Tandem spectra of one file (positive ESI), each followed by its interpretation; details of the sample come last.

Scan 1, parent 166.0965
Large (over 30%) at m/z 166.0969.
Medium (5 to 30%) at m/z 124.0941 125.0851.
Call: Ion formula probably C8H12N3O+. This scan alone may not settle the call. Retention 535 s.

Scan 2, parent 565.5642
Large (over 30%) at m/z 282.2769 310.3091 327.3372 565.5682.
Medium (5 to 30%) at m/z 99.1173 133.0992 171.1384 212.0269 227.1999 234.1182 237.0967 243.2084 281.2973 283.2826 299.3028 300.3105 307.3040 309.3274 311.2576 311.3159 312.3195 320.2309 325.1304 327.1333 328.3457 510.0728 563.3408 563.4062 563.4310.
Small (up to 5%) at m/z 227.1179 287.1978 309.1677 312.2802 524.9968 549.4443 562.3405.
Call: Tentatively N-[2-(hexadecanoylamino)ethyl]octadecanamide, CCCCCCCCCCCCCCCCCC(=O)NCCNC(=O)CCCCCCCCCCCCCCC or a related isomer (C36H72N2O2, [M+H]+). Confidence 0.70. Retention 537 s.
Possible structures for C36H72N2O2 [M+H]+ (probability): N-[2-(hexadecanoylamino)ethyl]octadecanamide, CCCCCCCCCCCCCCCCCC(=O)NCCNC(=O)CCCCCCCCCCCCCCC 70%; other 30%

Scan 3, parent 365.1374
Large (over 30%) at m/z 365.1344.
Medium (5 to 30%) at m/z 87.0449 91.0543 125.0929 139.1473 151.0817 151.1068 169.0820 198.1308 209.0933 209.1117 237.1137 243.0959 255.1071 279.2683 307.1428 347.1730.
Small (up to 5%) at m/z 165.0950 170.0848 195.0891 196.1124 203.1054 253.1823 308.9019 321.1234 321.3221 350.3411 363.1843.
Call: Ion formula probably C20H22NaO5+. This scan alone may not settle the call. Retention 539 s.

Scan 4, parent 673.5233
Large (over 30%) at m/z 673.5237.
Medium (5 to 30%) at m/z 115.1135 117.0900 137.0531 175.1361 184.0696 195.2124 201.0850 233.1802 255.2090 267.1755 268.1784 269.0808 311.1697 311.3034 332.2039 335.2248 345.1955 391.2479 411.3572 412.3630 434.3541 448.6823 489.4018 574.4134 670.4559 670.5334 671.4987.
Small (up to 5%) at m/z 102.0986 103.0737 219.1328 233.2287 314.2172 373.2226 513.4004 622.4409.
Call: Ion formula probably C36H74NaO9+. This ion alone may not settle the call. Retention 536 s.

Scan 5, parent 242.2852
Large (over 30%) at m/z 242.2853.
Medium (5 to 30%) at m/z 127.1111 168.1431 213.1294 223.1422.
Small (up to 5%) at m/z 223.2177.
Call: Ion formula probably C16H36N+. Retention 546 s.

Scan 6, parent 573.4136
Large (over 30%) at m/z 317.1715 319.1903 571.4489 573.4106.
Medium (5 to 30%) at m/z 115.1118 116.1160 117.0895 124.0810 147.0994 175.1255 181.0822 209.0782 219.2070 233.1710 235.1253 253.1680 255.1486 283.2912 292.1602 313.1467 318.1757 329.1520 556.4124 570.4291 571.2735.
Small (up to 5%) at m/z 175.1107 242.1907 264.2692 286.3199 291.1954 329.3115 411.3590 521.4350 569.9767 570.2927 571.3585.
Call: Ion formula probably C33H58NaO6+. This scan alone may not settle the call. Confidence 0.74. Retention 526 s.

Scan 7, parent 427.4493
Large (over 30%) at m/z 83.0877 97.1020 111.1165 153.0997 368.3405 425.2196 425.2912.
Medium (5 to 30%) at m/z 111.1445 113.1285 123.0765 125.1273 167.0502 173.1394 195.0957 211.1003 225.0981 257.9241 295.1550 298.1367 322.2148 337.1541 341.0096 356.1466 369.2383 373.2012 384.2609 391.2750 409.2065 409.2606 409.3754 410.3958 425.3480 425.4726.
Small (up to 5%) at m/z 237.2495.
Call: Ion formula probably C28H59O2+. Much of the strong signal is not assigned to this ion. Retention 540 s.

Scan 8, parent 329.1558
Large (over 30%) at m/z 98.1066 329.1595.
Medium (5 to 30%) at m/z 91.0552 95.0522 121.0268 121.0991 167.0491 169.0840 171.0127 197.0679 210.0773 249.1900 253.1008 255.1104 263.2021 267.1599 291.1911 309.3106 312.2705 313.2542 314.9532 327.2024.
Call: Neutral losses: HPO3 to 249.1900. Low-mass fragments fit 91.0552 C7H7+. Retention 542 s.

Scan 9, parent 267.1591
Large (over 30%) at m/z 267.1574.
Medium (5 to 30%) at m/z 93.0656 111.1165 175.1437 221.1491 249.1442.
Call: Likely formula C15H22O4 ([M+H]+, ion C15H23O4+). Retention 551 s.

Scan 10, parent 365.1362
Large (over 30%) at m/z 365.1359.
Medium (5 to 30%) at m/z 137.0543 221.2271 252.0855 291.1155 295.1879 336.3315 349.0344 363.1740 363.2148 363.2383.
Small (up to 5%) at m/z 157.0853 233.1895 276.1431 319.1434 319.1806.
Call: Ion formula probably C20H22NaO5+. This ion alone may not settle the call. Retention 522 s.

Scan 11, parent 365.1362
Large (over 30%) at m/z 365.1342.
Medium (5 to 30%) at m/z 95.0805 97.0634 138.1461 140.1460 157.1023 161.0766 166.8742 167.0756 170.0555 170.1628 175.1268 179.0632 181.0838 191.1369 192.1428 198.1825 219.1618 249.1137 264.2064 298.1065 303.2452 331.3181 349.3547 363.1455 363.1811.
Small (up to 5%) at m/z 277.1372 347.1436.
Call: Ion formula probably C20H22NaO5+. This scan alone may not settle the call. Retention 537 s.

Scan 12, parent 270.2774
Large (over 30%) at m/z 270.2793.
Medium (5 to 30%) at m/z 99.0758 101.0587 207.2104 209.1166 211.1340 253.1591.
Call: Ion formula probably C17H36NO+. This scan alone may not settle the call. Retention 542 s.

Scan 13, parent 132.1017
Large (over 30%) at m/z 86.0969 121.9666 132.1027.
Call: Neutral losses: CH2O2 to 86.0969. Ion formula probably C6H14NO2+. This scan alone may not settle the call. Confidence 0.74. Retention 528 s.
Possible structures for C6H13NO2 [M+H]+ (probability): Isoleucine, CCC(C)C(N)C(=O)O 21%; Leucine, CC(C)CC(N)C(=O)O 3%; other 76%

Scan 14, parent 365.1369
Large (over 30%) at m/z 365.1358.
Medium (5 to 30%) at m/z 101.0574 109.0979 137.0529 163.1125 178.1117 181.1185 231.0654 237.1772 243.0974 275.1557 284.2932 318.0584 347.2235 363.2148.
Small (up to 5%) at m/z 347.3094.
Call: Ion formula probably C20H22NaO5+. This scan alone may not settle the call. Retention 533 s.

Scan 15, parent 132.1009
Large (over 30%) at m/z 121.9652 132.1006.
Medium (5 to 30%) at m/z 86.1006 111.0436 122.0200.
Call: Ion formula probably C6H14NO2+. Retention 532 s.

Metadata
Sample origin: Homo sapiens
Mass spectrometer: maXis
Preparation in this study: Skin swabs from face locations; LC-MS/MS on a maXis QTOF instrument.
Sample metadata: treatment: no cleanser (washout, water only); material: facial skin swab; time: end of washout, week 4
Title: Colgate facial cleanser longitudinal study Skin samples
